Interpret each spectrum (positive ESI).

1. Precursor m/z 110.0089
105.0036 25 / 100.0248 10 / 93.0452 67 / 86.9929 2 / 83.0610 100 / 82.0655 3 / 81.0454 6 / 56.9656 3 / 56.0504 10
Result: Likely magnesium adduct ion: MgC3H4NO2+. This scan alone may not settle the call. (p = 0.79). Elutes at 1.8 min.

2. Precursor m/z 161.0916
144.0658 33 C6H10NO3+ (loss of NH3) / 130.0862 43 / 115.0869 18 C5H11N2O+ (loss of CH2O2) / 115.0764 28 / 113.0713 35 C5H9N2O+ (loss of CH4O2) / 104.0710 17 C4H10NO2+ (loss of C2H3NO) / 98.0605 68 C5H8NO+ (loss of CH5NO2) / 84.0814 66 C5H10N+ (loss of CH3NO3) / 70.0659 100 C4H8N+ (loss of C2H5NO3) / 58.0660 65 C3H8N+ (loss of C3H5NO3)
Result: C6H13N2O3+; most likely C6H12N2O3 as [M+H]+. No structure assigned. Class: Carboxylic acids and derivatives. (p = 0.81). Elutes at 1.8 min.

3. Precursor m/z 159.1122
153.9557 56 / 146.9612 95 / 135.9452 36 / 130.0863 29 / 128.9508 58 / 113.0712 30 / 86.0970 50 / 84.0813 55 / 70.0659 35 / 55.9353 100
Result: Ion formula probably C7H15N2O2+. This scan alone may not settle the call. Some main peaks are unassigned, so the spectrum may be mixed. Elutes at 2.1 min.

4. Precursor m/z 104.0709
104.0709 14 C4H10NO2+ (precursor) / 97.0082 7 / 87.0445 100 C4H7O2+ (loss of NH3) / 86.0606 38 C4H8NO+ (loss of H2O) / 74.9996 6 / 69.0342 20 C4H5O+ (loss of H2O + NH3) / 61.0404 6 / 60.0816 21 C3H10N+ (loss of CO2) / 58.0660 57 C3H8N+ (loss of CH2O2) / 58.0297 11 C2H4NO+ (loss of C2H6O)
Result: [M+H]+ of C4H9NO2, probably gamma-Aminobutyric acid, NCCCC(=O)O. (p = 0.71). Elutes at 2.1 min.
Candidates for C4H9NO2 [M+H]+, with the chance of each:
- gamma-Aminobutyric acid, NCCCC(=O)O (0.71)
- not listed (0.29)

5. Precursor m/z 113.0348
113.0347 100 C4H5N2O2+ (precursor) / 96.0084 13 C4H2NO2+ (loss of NH3) / 95.0244 2 C4H3N2O+ (loss of H2O) / 70.0295 21 C3H4NO+ (loss of HNCO)
Result: [M+H]+ of C4H4N2O2, probably Uracil, O=c1cc[nH]c(=O)[nH]1. Class: Diazines. (p = 0.80). Elutes at 2.2 min.
Candidates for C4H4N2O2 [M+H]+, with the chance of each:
- Uracil, O=c1cc[nH]c(=O)[nH]1 (0.80)
- not listed (0.20)

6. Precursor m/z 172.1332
172.1329 12 C9H18NO2+ (precursor) / 148.9769 10 / 129.1022 10 / 116.0712 9 C5H10NO2+ (loss of C4H8) / 114.0553 10 C5H8NO2+ (loss of C4H10) / 84.0815 100 C5H10N+ (loss of C4H8O2) / 72.0816 45 C4H10N+ (loss of C5H8O2) / 70.0660 40 C4H8N+ (loss of C5H10O2) / 56.0504 7 C3H6N+ (loss of C6H12O2) / 55.0551 9 C4H7+ (loss of C5H11NO2)
Result: Ion formula probably C9H18NO2+. (p = 0.87). Elutes at 2.3 min.

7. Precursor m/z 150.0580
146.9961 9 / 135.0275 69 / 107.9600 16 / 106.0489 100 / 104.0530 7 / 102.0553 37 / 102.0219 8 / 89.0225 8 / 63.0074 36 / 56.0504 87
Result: Ion formula C5H12NO2S+; adduct and structure open. Some main peaks are unassigned, so the spectrum may be mixed. Elutes at 2.4 min.

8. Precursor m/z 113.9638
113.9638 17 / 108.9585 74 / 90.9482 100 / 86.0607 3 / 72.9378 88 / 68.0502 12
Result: Likely iron adduct ion: FeC2H4NO+. (p = 0.97). Elutes at 2.4 min.

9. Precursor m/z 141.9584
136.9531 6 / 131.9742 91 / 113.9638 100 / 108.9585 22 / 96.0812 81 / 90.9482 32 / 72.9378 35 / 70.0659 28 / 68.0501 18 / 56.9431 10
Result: Likely inorganic or metal-containing ion. (p = 0.80). Elutes at 2.4 min.

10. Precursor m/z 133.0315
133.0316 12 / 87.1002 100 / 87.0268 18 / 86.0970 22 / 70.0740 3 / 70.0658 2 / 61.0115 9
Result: Losses from the precursor: CH2O2 to 87.0268. Elutes at 2.4 min.

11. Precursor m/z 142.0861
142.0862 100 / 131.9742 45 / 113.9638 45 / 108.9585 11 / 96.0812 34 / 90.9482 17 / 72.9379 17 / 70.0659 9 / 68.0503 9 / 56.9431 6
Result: Ion formula probably C7H12NO2+. Some main peaks are unassigned, so the spectrum may be mixed. Elutes at 2.4 min.

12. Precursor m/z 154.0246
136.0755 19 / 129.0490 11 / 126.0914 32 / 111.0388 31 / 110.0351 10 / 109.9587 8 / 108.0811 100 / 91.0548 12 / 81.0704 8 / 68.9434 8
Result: Ion formula probably C5H4N3O3+. This spectrum alone may not be enough to confirm it. Elutes at 2.5 min.

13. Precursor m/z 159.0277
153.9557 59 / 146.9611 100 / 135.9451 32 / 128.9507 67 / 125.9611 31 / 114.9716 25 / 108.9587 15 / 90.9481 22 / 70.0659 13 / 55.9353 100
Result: Likely inorganic or metal-containing ion. (p = 0.80). Elutes at 2.5 min.

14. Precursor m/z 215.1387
215.1391 14 C10H19N2O3+ (precursor) / 116.0708 100 C5H10NO2+ (loss of C5H9NO) / 72.0815 63 C4H10N+ (loss of C6H9NO3) / 70.0659 15 C4H8N+ (loss of C6H11NO3) / 55.0551 3
Result: [M+H]+ of C10H18N2O3; probably Valylproline, CC(C)C(N)C(=O)N1CCCC1C(=O)O or a near isomer. Class: Carboxylic acids and derivatives. (p = 0.77). Elutes at 2.5 min.
Candidates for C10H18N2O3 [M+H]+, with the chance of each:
- Valylproline, CC(C)C(N)C(=O)N1CCCC1C(=O)O (0.77)
- not listed (0.23)

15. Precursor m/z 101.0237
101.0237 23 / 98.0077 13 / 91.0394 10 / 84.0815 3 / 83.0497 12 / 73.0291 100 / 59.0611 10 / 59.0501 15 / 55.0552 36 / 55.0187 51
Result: Losses from the precursor: CO to 73.0291, CH2O2 to 55.0187. Elutes at 2.5 min.

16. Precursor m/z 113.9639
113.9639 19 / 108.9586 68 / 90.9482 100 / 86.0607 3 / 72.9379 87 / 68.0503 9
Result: Likely iron adduct ion: FeC2H4NO+. (p = 0.97). Elutes at 2.5 min.

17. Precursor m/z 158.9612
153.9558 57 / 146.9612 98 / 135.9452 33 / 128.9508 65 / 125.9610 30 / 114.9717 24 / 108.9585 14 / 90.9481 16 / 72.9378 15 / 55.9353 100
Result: Likely inorganic or metal-containing ion. (p = 0.80). Elutes at 2.6 min.

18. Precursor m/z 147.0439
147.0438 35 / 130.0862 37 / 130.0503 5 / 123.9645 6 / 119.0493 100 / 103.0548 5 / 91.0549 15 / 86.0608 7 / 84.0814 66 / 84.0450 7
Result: Losses from the precursor: CO to 119.0493. Fragments with one fitting formula: 103.0548 C8H7+, 91.0549 C7H7+, 84.0814 C5H10N+, 84.0450 C4H6NO+. Commonly read as 91.0549 (benzyl or tropylium), 84.0814 (lysine or pipecolate immonium), though other structures fit. Elutes at 2.6 min.

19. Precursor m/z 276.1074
276.1076 7 C11H18NO7+ (precursor) / 186.0759 11 C8H12NO4+ (loss of C3H6O3) / 168.0651 14 C8H10NO3+ (loss of C3H8O4) / 144.0654 28 C6H10NO3+ (loss of C5H8O4) / 138.0548 100 C7H8NO2+ (loss of C4H10O5) / 126.0549 29 C6H8NO2+ (loss of C5H10O5) / 98.0602 7 C5H8NO+ (loss of C6H10O6) / 96.0448 7 C5H6NO+ (loss of C6H12O6) / 86.0970 5 C5H12N+ (loss of C6H6O7) / 84.0450 14 C4H6NO+ (loss of C7H12O6)
Result: [M+H-H2O]+ of C11H19NO8; probably N-Acetylmuramic Acid, CC(=O)NC1C(O)OC(CO)C(O)C1OC(C)C(=O)O or a near isomer. Class: Organooxygen compounds. (p = 0.81). Elutes at 2.7 min.
Candidates, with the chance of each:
- N-Acetylmuramic Acid, CC(=O)NC1C(O)OC(CO)C(O)C1OC(C)C(=O)O as [M+H-H2O]+ (0.46)
- CC(O)=NC1C2OCC(O2)C(O)C1OC(C)C(=O)O as [M+H]+ (0.13)
- not listed (0.41)

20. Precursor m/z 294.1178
276.1074 14 / 186.0761 12 C8H12NO4+ (loss of C3H8O4) / 168.0653 19 C8H10NO3+ (loss of C3H10O5) / 144.0654 31 C6H10NO3+ (loss of C5H10O5) / 138.0547 100 C7H8NO2+ (loss of C4H12O6) / 126.0550 27 C6H8NO2+ (loss of C5H12O6) / 109.0283 5 C6H5O2+ (loss of C5H15NO6) / 98.0606 9 C5H8NO+ (loss of C6H12O7) / 96.0448 9 C5H6NO+ (loss of C6H14O7) / 84.0450 14 C4H6NO+
Result: [M+H]+ of C11H19NO8; best candidate, uncertain: N-Acetylmuramic Acid, CC(=O)NC1C(O)OC(CO)C(O)C1OC(C)C(=O)O. Class: Organooxygen compounds. (p = 0.52). Elutes at 2.7 min.
Candidates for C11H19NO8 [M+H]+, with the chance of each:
- N-Acetylmuramic Acid, CC(=O)NC1C(O)OC(CO)C(O)C1OC(C)C(=O)O (0.64)
- not listed (0.36)

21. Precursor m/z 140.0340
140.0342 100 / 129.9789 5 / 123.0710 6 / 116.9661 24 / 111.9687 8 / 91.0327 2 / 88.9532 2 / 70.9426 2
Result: Ion formula probably C6H6NO3+. Elutes at 2.8 min.

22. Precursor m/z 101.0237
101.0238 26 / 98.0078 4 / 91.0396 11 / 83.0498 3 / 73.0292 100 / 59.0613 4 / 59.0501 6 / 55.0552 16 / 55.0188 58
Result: Losses from the precursor: CO to 73.0292, CH2O2 to 55.0188. Elutes at 2.8 min.

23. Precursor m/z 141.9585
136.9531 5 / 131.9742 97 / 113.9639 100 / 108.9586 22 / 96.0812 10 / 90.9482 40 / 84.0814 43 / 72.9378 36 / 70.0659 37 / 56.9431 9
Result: Likely inorganic or metal-containing ion. (p = 0.80). Elutes at 2.8 min.

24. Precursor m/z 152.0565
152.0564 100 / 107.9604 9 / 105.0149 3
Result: Ion formula C5H6N5O+; adduct and structure open. This scan alone may not settle the call. Elutes at 2.8 min.

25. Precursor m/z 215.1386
215.1389 17 C10H19N2O3+ (precursor) / 116.0707 100 C5H10NO2+ (loss of C5H9NO) / 72.0815 58 C4H10N+ (loss of C6H9NO3) / 70.0659 20 C4H8N+ (loss of C6H11NO3) / 55.0552 4
Result: [M+H]+ of C10H18N2O3; probably Valylproline, CC(C)C(N)C(=O)N1CCCC1C(=O)O or a near isomer. Class: Carboxylic acids and derivatives. (p = 0.77). Elutes at 2.9 min.
Candidates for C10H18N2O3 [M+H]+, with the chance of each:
- Valylproline, CC(C)C(N)C(=O)N1CCCC1C(=O)O (0.77)
- not listed (0.23)

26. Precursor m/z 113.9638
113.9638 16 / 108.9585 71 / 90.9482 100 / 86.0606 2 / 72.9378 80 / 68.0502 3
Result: Likely iron adduct ion: FeC2H4NO+. (p = 0.97). Elutes at 2.9 min.

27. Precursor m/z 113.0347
113.0347 100 C4H5N2O2+ (precursor) / 96.0813 3 / 96.0084 12 C4H2NO2+ (loss of NH3) / 95.0495 2 / 95.0245 2 C4H3N2O+ (loss of H2O) / 71.9409 3 / 71.9300 2 / 71.0499 3 / 70.0295 21 C3H4NO+ (loss of HNCO) / 67.0550 2
Result: [M+H]+ of C4H4N2O2; best candidate, uncertain: Uracil, O=c1cc[nH]c(=O)[nH]1. (p = 0.62). Elutes at 2.9 min.
Candidates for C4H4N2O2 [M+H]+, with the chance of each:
- Uracil, O=c1cc[nH]c(=O)[nH]1 (0.62)
- not listed (0.38)

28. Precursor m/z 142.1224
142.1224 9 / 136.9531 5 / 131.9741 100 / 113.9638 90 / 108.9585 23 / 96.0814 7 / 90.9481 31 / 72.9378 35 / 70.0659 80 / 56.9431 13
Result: Ion formula C8H16NO+; adduct and structure open. Some main peaks are unassigned, so the spectrum may be mixed. Elutes at 2.9 min.

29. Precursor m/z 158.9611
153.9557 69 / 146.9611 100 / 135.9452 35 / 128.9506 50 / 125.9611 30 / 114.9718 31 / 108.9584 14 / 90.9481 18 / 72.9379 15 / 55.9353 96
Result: Likely inorganic or metal-containing ion. (p = 0.80). Elutes at 3.0 min.

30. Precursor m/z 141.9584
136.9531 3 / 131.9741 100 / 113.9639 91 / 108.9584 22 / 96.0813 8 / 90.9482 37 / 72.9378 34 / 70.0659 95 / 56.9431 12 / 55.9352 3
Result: Likely inorganic or metal-containing ion. (p = 0.80). Elutes at 3.0 min.

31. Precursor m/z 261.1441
261.1440 14 C11H21N2O5+ (precursor) / 193.0018 4 / 148.0602 13 C5H10NO4+ (loss of C6H11NO) / 130.0497 3 / 86.0970 100 C5H12N+ (loss of C6H9NO5) / 84.0449 3 / 69.0707 6 C5H9+ (loss of C6H12N2O5)
Result: [M+H]+ of C11H20N2O5; probably Leu-Glu, CC(C)CC(N)C(=O)NC(CCC(=O)O)C(=O)O or a near isomer. Class: Carboxylic acids and derivatives. (p = 0.88). Elutes at 3.0 min.
Candidates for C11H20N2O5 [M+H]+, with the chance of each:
- Leu-Glu, CC(C)CC(N)C(=O)NC(CCC(=O)O)C(=O)O (0.88)
- not listed (0.12)

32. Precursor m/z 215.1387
215.1391 22 C10H19N2O3+ (precursor) / 116.0708 100 C5H10NO2+ (loss of C5H9NO) / 72.0815 61 C4H10N+ (loss of C6H9NO3) / 70.0659 31 C4H8N+ (loss of C6H11NO3) / 55.0550 3
Result: [M+H]+ of C10H18N2O3; probably Valylproline, CC(C)C(N)C(=O)N1CCCC1C(=O)O or a near isomer. Class: Carboxylic acids and derivatives. (p = 0.77). Elutes at 3.1 min.
Candidates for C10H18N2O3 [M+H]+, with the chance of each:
- Valylproline, CC(C)C(N)C(=O)N1CCCC1C(=O)O (0.77)
- not listed (0.23)

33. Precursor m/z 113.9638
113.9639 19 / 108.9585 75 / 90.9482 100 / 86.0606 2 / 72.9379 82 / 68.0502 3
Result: Likely iron adduct ion: FeC2H4NO+. (p = 0.97). Elutes at 3.1 min.

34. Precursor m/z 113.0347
113.0347 100 C4H5N2O2+ (precursor) / 96.0811 6 / 96.0085 12 C4H2NO2+ (loss of NH3) / 95.0496 3 / 85.0654 3 / 71.9411 6 / 71.0498 5 / 70.0657 4 / 70.0295 22 C3H4NO+ (loss of HNCO) / 67.0549 4
Result: [M+H]+ of C4H4N2O2, probably Uracil, O=c1cc[nH]c(=O)[nH]1. (p = 0.80). Elutes at 3.1 min.
Candidates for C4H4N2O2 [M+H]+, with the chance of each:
- Uracil, O=c1cc[nH]c(=O)[nH]1 (0.80)
- not listed (0.20)

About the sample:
Acquired on: Q Exactive
Material: sewage sludge
Method: iterative inclusion list acquisition
Title: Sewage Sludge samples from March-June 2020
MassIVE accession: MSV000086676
